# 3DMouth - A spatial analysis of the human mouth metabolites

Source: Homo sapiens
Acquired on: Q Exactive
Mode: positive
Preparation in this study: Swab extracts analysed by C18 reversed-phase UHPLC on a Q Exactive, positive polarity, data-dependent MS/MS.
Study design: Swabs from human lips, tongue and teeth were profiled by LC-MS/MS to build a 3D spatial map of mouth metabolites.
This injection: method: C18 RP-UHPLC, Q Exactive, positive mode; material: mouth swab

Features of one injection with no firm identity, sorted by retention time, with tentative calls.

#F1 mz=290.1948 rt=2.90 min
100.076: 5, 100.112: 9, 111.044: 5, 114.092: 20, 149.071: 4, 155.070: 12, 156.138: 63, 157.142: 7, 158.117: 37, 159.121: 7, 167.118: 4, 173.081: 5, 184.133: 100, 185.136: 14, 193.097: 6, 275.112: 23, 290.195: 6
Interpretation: Fragments with one fitting formula: 100.112 C6H14N+. Candidate ion formulas, none certain: C14H28NO5+, score 0.26. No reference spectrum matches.

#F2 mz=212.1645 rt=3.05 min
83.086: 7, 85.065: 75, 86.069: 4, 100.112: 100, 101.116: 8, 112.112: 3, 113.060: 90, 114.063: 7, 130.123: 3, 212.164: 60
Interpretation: Ion C12H22NO2+, likely [M+H]+ of C12H21NO2; structure open.
Peak formulas, by exact mass: 83.086 C6H11+; 85.065 C5H9O+; 100.112 C6H14N+; 113.060 C6H9O2+; 212.164 precursor

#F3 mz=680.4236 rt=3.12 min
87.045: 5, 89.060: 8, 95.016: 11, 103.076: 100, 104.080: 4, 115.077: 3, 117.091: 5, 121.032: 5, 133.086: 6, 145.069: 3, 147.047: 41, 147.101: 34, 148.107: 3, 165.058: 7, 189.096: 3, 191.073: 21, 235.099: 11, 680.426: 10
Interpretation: Tentative composition C30H66NO13S+.
Peak formulas, by exact mass: 87.045 C4H7O2+; 89.060 C4H9O2+; 95.016 C2H7O2S+; 103.076 C5H11O2+; 117.091 C6H13O2+; 121.032 C4H9O2S+; 133.086 C6H13O3+; 147.047 C6H11O2S+; 147.101 C7H15O3+; 165.058 C6H13O3S+; 191.073 C8H15O3S+; 680.426 precursor

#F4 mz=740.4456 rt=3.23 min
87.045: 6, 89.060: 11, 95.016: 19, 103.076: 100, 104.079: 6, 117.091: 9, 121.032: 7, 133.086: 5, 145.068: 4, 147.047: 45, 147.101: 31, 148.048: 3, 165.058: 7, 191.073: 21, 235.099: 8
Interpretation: Fragments with one fitting formula: 89.060 C4H9O2+, 87.045 C4H7O2+. No confident formula. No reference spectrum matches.

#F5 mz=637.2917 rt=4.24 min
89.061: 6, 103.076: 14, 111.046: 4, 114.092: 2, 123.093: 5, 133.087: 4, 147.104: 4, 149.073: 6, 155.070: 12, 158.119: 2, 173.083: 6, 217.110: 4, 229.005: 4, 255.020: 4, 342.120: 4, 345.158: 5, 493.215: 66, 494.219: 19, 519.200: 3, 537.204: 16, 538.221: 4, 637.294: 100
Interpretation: Fragments with one fitting formula: 123.093 C7H11N2+, 89.061 C4H9O2+. No confident formula. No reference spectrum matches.

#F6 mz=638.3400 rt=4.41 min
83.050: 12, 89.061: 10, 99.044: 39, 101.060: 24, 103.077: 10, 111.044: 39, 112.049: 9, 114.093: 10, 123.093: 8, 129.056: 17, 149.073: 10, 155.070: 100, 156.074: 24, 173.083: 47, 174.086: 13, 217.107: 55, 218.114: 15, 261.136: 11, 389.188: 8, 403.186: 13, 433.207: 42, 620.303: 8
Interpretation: Fragments with one fitting formula: 123.093 C7H11N2+, 89.061 C4H9O2+. No confident formula. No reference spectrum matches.

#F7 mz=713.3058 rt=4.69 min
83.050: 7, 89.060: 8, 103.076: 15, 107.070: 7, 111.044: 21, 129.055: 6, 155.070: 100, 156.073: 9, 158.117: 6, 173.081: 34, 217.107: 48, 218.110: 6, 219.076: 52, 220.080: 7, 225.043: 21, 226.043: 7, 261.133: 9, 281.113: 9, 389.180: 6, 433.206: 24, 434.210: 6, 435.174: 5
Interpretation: Fragments with one fitting formula: 107.070 C4H11O3+, 89.060 C4H9O2+. No confident formula. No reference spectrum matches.

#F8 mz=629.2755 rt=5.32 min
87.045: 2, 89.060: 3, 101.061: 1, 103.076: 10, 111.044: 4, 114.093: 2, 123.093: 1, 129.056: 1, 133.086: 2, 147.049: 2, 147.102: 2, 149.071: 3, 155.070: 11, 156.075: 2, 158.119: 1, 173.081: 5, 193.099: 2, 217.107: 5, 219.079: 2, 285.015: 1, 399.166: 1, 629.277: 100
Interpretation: Ion C28H46NaO14+, likely [M+Na]+ of C28H46O14; structure open. This ion alone may not settle the call.
Peak formulas, by exact mass: 87.045 C4H7O2+; 89.060 C4H9O2+; 101.061 C5H9O2+; 103.076 C5H11O2+; 111.044 C6H7O2+; 129.056 C6H9O3+; 133.086 C6H13O3+; 147.102 C7H15O3+; 173.081 C8H13O4+; 629.277 precursor

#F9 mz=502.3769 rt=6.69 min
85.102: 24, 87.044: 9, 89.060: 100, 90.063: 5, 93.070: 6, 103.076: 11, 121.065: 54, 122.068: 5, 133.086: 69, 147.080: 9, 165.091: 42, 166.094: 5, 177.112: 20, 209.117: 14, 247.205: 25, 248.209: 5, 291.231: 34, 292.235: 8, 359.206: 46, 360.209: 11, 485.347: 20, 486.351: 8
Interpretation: Tentatively CCCCCCCCCc1ccc(OCCOCCOCCOCCOCCOCCO)cc1 or a related isomer (C27H48O7, [M+NH4]+). Class: Benzene and substituted derivatives.
Peak formulas, by exact mass: 85.102 C6H13+; 87.044 C4H7O2+; 93.070 C7H9+; 103.076 C5H11O2+; 121.065 C8H9O+; 147.080 C10H11O+; 165.091 C10H13O2+; 209.117 C12H17O3+; 247.205 C17H27O+; 359.206 C18H31O7+; 485.347 C27H49O7+
Structure candidates for C27H48O7 [M+NH4]+, most likely first: CCCCCCC(C)(C)c1ccc(OCCOCCOCCOCCOCCOCCO)cc1 21%; CCCCCCCCCc1ccc(OCCOCCOCCOCCOCCOCCO)cc1 14%; something else 65%

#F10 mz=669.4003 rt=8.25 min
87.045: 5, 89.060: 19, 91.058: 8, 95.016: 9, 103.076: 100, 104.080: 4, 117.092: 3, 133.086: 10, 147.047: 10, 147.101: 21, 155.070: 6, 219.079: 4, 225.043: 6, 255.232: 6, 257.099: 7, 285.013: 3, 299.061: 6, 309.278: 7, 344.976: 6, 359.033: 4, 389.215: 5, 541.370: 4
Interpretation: Fragments with one fitting formula: 89.060 C4H9O2+, 87.045 C4H7O2+. No confident formula. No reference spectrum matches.
